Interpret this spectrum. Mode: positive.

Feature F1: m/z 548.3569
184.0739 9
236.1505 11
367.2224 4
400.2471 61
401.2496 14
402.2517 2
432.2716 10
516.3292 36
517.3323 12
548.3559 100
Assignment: Ion formula probably C29H51NNaO7+. It comes off at 7.3 min.
Peaks:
  184.0739 C10H11NNaO+
  236.1505 C10H22NO5+
  400.2471 C22H35NNaO4+
  548.3559 C29H51NNaO7+ (precursor)

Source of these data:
Species: Kyphosus
Acquired on: maXis
This injection: extract: 50% MeOH/H2O; material: gut digesta; gut section: stomach; method: polar C18, ESI positive, DDA, maXis HD
Dataset: Fishgut Samples from Kona June 2019
Repository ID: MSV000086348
